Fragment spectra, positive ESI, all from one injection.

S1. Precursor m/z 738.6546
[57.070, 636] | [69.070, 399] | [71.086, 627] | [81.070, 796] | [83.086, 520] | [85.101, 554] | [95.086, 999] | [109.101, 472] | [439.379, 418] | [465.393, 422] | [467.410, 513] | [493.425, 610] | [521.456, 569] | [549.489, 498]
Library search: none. No formula scored well. By mass alone: 109.101 C8H13+, 95.086 C7H11+, 85.101 C6H13+, 83.086 C6H11+, 81.070 C6H9+, 71.086 C5H11+, 69.070 C5H9+, 57.070 C4H9+. RT 7.5 min.

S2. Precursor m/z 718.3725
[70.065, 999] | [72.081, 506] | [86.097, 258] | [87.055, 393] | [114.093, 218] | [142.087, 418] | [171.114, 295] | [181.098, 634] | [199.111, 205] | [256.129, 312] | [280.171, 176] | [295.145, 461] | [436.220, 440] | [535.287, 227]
Likely formula C34H51N7O10 ([M+H]+, ion C34H52N7O10+). Confidence 0.85. RT 3.0 min.
Ranked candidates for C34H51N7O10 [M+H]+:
- CC(=O)NC(C(=O)NC(CC(N)=O)C(=O)N1CCCC1C(=O)NC(C(=O)NC(C(=O)NC(Cc1ccccc1)C(=O)O)C(C)C)C(C)O)C(C)C (in silico) 18%
- not listed 82%
Assigned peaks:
- 70.065: C4H8N+
- 72.081: C4H10N+
- 86.097: C5H12N+
- 87.055: C3H7N2O+
- 142.087: C7H12NO2+
- 171.114: C8H15N2O2+
- 181.098: C9H13N2O2+
- 199.111: C14H15O+
- 295.145: C18H19N2O2+

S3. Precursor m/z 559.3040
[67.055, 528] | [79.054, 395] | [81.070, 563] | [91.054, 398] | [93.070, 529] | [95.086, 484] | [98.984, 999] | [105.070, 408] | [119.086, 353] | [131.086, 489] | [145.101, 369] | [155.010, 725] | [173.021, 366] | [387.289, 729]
A weak lead: LPG 22:5, C28H47O9P, [M+H]+. Confidence 0.68. RT 5.4 min.
Assigned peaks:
- 67.055: C5H7+
- 79.054: C6H7+
- 81.070: C6H9+
- 91.054: C7H7+
- 93.070: C7H9+
- 95.086: C7H11+
- 98.984: H4O4P+
- 105.070: C8H9+
- 119.086: C9H11+
- 131.086: C10H11+
- 145.101: C11H13+
- 155.010: C3H8O5P+
- 173.021: C3H10O6P+
- 387.289: C25H39O3+

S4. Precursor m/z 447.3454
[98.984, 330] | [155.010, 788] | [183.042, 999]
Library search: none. Formula candidates: C26H48NaO4+ (68% of fragment height). RT 7.7 min.

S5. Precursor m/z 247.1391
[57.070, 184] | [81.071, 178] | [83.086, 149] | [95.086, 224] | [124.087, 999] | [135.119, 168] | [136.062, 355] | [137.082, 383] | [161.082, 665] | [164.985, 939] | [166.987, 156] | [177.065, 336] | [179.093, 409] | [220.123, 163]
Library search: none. No formula scored well. RT 5.8 min.

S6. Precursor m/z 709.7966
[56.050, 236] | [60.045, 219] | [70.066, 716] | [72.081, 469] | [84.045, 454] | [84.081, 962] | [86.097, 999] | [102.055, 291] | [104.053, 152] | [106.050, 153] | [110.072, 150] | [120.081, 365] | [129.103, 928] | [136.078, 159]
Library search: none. No formula scored well. By mass alone: 120.081 C8H10N+, 106.050 C3H8NO3+, 102.055 C4H8NO2+, 86.097 C5H12N+, 84.081 C5H10N+, 84.045 C4H6NO+, 72.081 C4H10N+, 70.066 C4H8N+, 60.045 C2H6NO+, 56.050 C3H6N+. Possible markers: 120.081 (phenylalanine immonium), 86.097 (leucine or isoleucine immonium), 84.081 (lysine or pipecolate immonium). RT 3.2 min.

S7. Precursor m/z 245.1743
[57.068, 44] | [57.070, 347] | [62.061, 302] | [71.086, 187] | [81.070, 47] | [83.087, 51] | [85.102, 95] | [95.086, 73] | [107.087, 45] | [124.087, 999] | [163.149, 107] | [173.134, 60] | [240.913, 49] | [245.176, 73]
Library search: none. No formula scored well. By mass alone: 95.086 C7H11+, 85.102 C6H13+, 83.087 C6H11+, 71.086 C5H11+, 57.070 C4H9+. RT 4.4 min.

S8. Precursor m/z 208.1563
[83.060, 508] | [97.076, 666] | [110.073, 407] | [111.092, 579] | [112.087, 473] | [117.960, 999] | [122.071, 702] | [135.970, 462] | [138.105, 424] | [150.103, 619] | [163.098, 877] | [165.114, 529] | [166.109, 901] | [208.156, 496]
Tentative composition C10H18N5+. Confidence 0.77. RT 5.9 min.
Assigned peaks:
- 83.060: C4H7N2+
- 97.076: C5H9N2+
- 111.092: C6H11N2+
- 112.087: C5H10N3+
- 122.071: C6H8N3+
- 150.103: C8H12N3+
- 163.098: C8H11N4+
- 165.114: C8H13N4+
- 166.109: C7H12N5+
- 208.156: precursor

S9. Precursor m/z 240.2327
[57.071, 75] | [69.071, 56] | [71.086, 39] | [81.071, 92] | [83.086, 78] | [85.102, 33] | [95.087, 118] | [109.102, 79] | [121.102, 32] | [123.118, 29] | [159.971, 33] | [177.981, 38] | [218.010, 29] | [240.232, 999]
Tentative composition C15H30NO+. Confidence 0.89. RT 4.3 min.
Assigned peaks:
- 57.071: C4H9+
- 69.071: C5H9+
- 71.086: C5H11+
- 81.071: C6H9+
- 83.086: C6H11+
- 85.102: C6H13+
- 95.087: C7H11+
- 109.102: C8H13+
- 121.102: C9H13+
- 123.118: C9H15+
- 240.232: precursor

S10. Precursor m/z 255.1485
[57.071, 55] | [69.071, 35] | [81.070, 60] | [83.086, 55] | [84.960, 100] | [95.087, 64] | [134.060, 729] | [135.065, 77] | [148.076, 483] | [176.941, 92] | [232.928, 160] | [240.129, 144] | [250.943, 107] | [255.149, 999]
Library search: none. Formula candidates: C16H19N2O+ (49% of fragment height). By mass alone: 95.087 C7H11+, 83.086 C6H11+, 81.070 C6H9+, 57.071 C4H9+. RT 4.4 min.

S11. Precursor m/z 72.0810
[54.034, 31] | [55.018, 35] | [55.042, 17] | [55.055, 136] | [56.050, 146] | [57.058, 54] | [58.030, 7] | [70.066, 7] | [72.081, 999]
Likely formula C4H9N ([M+H]+, ion C4H10N+). Confidence 0.91. RT 5.8 min.
Ranked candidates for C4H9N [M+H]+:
- Pyrrolidine, C1CCNC1 43%
- 3-Buten-1-amine, C=CCCN 8%
- cyclopropyl(methanidyl)azanium, [CH2-][NH2+]C1CC1 3%
- not listed 46%
Assigned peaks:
- 55.055: C4H7+
- 56.050: C3H6N+
- 72.081: precursor

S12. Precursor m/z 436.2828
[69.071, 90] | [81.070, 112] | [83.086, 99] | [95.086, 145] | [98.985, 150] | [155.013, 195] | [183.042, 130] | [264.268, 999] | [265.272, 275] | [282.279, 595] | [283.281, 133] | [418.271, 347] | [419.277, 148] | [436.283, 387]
A weak lead: LPE O-16:2, C21H42NO6P, [M+H]+. Confidence 0.67. RT 5.1 min.
Assigned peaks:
- 69.071: C5H9+
- 81.070: C6H9+
- 83.086: C6H11+
- 95.086: C7H11+
- 98.985: H4O4P+
- 183.042: C5H12O5P+
- 264.268: C18H34N+
- 282.279: C18H36NO+
- 418.271: C21H41NO5P+
- 436.283: precursor

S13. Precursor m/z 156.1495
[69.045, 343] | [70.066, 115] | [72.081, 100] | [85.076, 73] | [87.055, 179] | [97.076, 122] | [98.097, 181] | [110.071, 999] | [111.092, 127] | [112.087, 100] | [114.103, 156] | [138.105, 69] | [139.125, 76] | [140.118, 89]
Likely formula C8H17N3 ([M+H]+, ion C8H18N3+). Confidence 0.84. RT 6.0 min.
Assigned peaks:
- 69.045: C3H5N2+
- 70.066: C4H8N+
- 72.081: C4H10N+
- 85.076: C4H9N2+
- 97.076: C5H9N2+
- 98.097: C6H12N+
- 111.092: C6H11N2+
- 112.087: C5H10N3+
- 114.103: C5H12N3+
- 140.118: C7H14N3+

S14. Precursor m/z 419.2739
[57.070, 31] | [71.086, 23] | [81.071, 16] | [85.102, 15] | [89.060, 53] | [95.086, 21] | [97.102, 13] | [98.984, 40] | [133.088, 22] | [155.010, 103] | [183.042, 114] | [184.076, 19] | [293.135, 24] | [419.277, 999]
Likely formula C23H40O5 ([M+Na]+, ion C23H40NaO5+). Another ion of the same compound would help confirm this. Confidence 0.80. RT 5.5 min.
Assigned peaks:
- 57.070: C4H9+
- 71.086: C5H11+
- 81.071: C6H9+
- 85.102: C6H13+
- 95.086: C7H11+
- 97.102: C7H13+
- 293.135: C14H22NaO5+
- 419.277: precursor

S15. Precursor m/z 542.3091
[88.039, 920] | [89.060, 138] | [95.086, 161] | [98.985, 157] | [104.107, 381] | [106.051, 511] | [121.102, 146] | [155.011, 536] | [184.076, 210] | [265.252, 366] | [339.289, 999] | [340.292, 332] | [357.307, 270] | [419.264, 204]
A weak lead: LPS 18:0;O, C24H48NO10P, [M+H]+. Confidence 0.63. RT 4.8 min.
Assigned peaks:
- 88.039: C3H6NO2+
- 89.060: C4H9O2+
- 95.086: C7H11+
- 98.985: H4O4P+
- 104.107: C5H14NO+
- 121.102: C9H13+
- 155.011: C3H8O5P+
- 184.076: C12H10NO+
- 265.252: C18H33O+
- 339.289: C21H39O3+

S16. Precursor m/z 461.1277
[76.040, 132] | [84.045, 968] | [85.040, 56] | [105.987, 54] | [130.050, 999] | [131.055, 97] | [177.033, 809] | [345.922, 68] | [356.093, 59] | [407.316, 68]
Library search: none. No formula scored well. By mass alone: 130.050 C5H8NO3+, 85.040 C3H5N2O+, 84.045 C4H6NO+, 76.040 C2H6NO2+. Possible markers: 84.045 (glutamate or glutamine fragment). RT 4.1 min.

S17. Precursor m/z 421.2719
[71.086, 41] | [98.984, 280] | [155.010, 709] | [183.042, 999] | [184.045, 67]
Tentative composition C21H42O6P+. Confidence 0.58. RT 7.4 min.
Assigned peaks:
- 71.086: C5H11+
- 98.984: H4O4P+
- 155.010: C3H8O5P+
- 183.042: C5H12O5P+

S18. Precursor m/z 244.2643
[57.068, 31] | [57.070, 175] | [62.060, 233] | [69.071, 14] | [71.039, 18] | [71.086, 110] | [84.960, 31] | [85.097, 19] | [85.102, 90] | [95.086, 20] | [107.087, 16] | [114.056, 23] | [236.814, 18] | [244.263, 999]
Likely formula C15H33NO ([M+H]+, ion C15H34NO+). Confidence 0.76. RT 4.6 min.
Ranked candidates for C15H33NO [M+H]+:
- 2-(tridecan-2-ylamino)ethanol, CCCCCCCCCCCC(C)NCCO 13%
- not listed 87%
Assigned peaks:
- 57.070: C4H9+
- 62.060: C2H8NO+
- 69.071: C5H9+
- 71.086: C5H11+
- 85.102: C6H13+
- 95.086: C7H11+
- 244.263: precursor

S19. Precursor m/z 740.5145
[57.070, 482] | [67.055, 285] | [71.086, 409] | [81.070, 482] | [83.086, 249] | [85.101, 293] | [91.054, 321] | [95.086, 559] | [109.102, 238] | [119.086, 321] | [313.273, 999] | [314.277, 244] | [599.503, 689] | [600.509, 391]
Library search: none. No formula scored well. By mass alone: 119.086 C9H11+, 109.102 C8H13+, 95.086 C7H11+, 91.054 C7H7+, 85.101 C6H13+, 83.086 C6H11+, 81.070 C6H9+, 71.086 C5H11+, 67.055 C5H7+, 57.070 C4H9+. Possible markers: 91.054 (benzyl or tropylium). RT 6.1 min.

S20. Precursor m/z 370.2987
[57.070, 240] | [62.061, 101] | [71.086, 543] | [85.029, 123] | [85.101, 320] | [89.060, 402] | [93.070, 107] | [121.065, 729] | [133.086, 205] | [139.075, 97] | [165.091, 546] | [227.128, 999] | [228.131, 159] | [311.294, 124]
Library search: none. No formula scored well. By mass alone: 93.070 C7H9+, 89.060 C4H9O2+, 85.101 C6H13+, 85.029 C4H5O2+, 71.086 C5H11+, 62.061 C2H8NO+, 57.070 C4H9+. Possible markers: 89.060 (polyethylene glycol unit). RT 5.5 min.

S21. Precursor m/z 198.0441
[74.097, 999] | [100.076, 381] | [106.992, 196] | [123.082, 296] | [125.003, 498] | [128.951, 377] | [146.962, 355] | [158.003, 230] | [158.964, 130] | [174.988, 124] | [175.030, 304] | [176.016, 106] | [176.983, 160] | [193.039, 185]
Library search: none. No formula scored well. By mass alone: 74.097 C4H12N+. RT 2.8 min.

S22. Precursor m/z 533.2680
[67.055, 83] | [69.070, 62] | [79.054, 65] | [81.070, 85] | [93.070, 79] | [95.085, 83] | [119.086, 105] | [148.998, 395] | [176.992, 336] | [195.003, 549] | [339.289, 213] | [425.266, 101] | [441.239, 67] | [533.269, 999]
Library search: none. No formula scored well. By mass alone: 119.086 C9H11+, 95.085 C7H11+, 93.070 C7H9+, 81.070 C6H9+, 79.054 C6H7+, 69.070 C5H9+, 67.055 C5H7+. RT 5.7 min.

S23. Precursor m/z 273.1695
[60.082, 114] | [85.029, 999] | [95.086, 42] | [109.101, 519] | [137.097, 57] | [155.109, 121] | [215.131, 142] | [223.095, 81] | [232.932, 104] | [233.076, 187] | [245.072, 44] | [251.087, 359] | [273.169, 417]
Tentative composition C14H25O5+. The call may need more than this one scan. Confidence 0.60. RT 2.8 min.
Assigned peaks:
- 85.029: C4H5O2+
- 95.086: C7H11+
- 109.101: C8H13+
- 137.097: C9H13O+
- 273.169: precursor

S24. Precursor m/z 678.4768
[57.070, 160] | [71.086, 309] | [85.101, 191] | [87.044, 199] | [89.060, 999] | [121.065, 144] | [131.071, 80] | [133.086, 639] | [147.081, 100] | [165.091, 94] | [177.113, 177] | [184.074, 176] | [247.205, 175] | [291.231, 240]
[M+NH4]+ of C35H64O11; a weak lead is CCCCCCCCCc1ccc(OCCOCCOCCOCCOCCOCCOCCOCCOCCOCCO)cc1 or something close to it. Confidence 0.52. RT 5.4 min.
Ranked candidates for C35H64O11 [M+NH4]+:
- CCCCCCCCCc1ccc(OCCOCCOCCOCCOCCOCCOCCOCCOCCOCCO)cc1 17%
- CCCCCCC(C)(C)c1ccc(OCCOCCOCCOCCOCCOCCOCCOCCOCCOCCO)cc1 14%
- CC(C)CC(C)CC(C)c1ccc(OCCOCCOCCOCCOCCOCCOCCOCCOCCOCCO)cc1 6%
- not listed 63%
Assigned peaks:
- 57.070: C4H9+
- 71.086: C5H11+
- 85.101: C6H13+
- 87.044: C4H7O2+
- 89.060: C4H9O2+
- 121.065: C8H9O+
- 131.071: C6H11O3+
- 133.086: C6H13O3+
- 147.081: C10H11O+
- 165.091: C10H13O2+
- 177.113: C8H17O4+
- 184.074: C9H12O4+•
- 247.205: C17H27O+
- 291.231: C19H31O2+

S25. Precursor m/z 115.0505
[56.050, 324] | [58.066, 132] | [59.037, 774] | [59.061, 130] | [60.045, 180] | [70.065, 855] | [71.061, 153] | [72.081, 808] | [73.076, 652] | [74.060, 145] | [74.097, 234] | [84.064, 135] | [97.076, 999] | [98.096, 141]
Tentative composition C4H7N2O2+. The call may need more than this one scan. Some main peaks are unassigned, so the spectrum may be mixed. RT 7.2 min.

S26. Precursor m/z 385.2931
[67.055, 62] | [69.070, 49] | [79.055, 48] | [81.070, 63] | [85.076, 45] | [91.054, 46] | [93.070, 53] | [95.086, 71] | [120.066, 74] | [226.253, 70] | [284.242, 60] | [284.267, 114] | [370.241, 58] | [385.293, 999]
Ion formula C20H42NaO5+; adduct and structure open. Another ion of the same compound would help confirm this. RT 5.6 min.

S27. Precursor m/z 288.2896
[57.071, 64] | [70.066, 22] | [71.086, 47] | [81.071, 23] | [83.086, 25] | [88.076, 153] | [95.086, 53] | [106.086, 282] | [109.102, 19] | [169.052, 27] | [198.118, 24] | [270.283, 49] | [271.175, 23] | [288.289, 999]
Likely formula C17H37NO2 ([M+H]+, ion C17H38NO2+). Confidence 0.80. RT 4.9 min.
Ranked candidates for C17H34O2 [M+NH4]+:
- Methyl hexadecanoate, CCCCCCCCCCCCCCCC(=O)OC 13%
- FA 17:0, CCCCCCCCCCCCCCCCC(=O)O 6%
- not listed 81%
Assigned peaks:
- 57.071: C4H9+
- 70.066: C4H8N+
- 71.086: C5H11+
- 81.071: C6H9+
- 83.086: C6H11+
- 88.076: C4H10NO+
- 95.086: C7H11+
- 106.086: C4H12NO2+
- 109.102: C8H13+
- 288.289: precursor

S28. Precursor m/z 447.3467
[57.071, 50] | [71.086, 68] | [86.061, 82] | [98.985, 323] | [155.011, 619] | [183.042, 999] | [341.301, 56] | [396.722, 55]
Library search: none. No formula scored well. By mass alone: 86.061 C4H8NO+, 71.086 C5H11+, 57.071 C4H9+. RT 6.3 min.

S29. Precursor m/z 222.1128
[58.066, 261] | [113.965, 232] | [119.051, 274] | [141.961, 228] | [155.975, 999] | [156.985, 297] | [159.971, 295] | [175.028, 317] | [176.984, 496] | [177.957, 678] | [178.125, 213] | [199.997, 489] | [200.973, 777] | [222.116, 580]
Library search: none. No formula scored well. By mass alone: 58.066 C3H8N+. RT 2.8 min.

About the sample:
Organism or sample type: Mus musculus
Instrument: Q-Exactive
Preparation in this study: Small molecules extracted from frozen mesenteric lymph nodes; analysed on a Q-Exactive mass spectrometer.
Material: mesenteric lymph node
Medium: high-fat diet
Genotype: LDLR knockout
Study: Mouse Mesenteric Lymph Node Metabolites
Tags: Mouse, Lymph Node
